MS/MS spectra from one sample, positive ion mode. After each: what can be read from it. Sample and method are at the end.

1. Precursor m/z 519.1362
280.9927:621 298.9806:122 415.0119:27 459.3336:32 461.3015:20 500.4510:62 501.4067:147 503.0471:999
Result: Reads as siloxane background ion. This scan alone may not settle the call. Confidence 0.93. Retention time: 11.0 min.

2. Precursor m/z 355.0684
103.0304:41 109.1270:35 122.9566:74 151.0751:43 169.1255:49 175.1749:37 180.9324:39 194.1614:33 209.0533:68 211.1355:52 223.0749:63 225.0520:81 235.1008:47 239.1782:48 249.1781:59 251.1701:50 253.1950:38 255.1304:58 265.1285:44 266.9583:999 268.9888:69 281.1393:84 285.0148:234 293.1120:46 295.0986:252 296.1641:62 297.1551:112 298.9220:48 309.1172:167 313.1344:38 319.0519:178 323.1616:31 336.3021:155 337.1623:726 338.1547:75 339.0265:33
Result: Reads as siloxane background ion. This scan alone may not settle the call. Confidence 0.93. Retention time: 11.0 min.

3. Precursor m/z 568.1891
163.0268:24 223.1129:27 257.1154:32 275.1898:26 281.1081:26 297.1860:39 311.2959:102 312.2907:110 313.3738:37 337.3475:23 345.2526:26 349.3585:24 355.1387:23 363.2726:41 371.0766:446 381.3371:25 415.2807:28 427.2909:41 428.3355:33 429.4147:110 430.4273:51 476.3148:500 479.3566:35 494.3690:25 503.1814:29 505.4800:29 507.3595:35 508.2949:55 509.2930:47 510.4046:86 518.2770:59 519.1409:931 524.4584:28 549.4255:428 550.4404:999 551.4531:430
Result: Reads as siloxane background ion. This scan alone may not settle the call. Confidence 0.93. Retention time: 11.1 min.

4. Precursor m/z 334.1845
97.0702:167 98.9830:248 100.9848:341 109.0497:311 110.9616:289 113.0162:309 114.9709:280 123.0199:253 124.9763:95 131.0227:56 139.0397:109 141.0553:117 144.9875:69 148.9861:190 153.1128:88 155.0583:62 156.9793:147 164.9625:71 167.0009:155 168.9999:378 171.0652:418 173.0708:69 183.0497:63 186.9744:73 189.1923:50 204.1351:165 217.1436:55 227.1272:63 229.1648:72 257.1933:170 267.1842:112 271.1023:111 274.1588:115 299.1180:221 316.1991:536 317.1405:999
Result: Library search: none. Formula: undetermined. Low-mass fragments fit 153.1128 C7H13N4+, 109.0497 C3H9O4+. Retention time: 11.3 min.

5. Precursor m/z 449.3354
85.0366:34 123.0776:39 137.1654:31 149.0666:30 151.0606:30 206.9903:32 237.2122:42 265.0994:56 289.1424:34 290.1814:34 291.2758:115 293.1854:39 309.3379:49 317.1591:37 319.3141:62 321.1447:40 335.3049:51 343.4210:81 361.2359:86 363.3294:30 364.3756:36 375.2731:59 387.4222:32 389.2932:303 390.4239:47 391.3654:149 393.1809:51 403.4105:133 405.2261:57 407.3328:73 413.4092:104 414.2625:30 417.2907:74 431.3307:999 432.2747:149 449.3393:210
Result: Ion formula probably C26H45N2O4+. Retention time: 11.4 min.

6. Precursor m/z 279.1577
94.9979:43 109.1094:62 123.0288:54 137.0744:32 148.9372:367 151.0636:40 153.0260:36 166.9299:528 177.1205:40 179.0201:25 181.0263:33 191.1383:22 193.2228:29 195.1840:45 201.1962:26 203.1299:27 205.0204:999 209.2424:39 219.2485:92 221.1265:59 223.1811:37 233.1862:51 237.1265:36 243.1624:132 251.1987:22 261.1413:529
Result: Ion formula C16H23O4+; adduct and structure open. This scan alone may not settle the call. Some main peaks are unassigned, so the spectrum may be mixed. Retention time: 11.4 min.

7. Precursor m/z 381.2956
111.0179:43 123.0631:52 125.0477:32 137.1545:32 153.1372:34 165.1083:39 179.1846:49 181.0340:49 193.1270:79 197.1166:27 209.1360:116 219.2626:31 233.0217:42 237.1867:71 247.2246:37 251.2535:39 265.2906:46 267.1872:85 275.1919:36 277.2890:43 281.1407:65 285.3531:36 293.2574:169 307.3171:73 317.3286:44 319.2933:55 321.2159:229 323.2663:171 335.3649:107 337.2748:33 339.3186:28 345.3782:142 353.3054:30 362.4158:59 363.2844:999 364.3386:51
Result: Ion formula probably C21H42NaO4+. This scan alone may not settle the call. Retention time: 11.5 min.

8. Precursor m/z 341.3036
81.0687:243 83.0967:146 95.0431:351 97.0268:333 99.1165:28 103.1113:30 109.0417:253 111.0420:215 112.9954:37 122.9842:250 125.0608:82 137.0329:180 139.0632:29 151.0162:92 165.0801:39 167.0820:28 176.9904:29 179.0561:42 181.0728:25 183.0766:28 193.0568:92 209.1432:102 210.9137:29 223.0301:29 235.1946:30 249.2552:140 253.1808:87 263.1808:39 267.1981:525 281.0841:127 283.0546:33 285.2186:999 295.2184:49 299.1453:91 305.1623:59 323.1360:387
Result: Ion formula probably C21H41O3+. This scan alone may not settle the call. Some main peaks are unassigned, so the spectrum may be mixed. Retention time: 11.6 min.

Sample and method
Sample origin: Homo sapiens
MS platform: LTQ Velos ETD
Study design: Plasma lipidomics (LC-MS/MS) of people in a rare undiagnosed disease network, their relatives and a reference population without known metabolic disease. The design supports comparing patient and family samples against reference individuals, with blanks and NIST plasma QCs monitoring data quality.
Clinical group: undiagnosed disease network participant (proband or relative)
Method: LC-MS/MS lipidomics positive mode
Material: blood plasma
Dataset: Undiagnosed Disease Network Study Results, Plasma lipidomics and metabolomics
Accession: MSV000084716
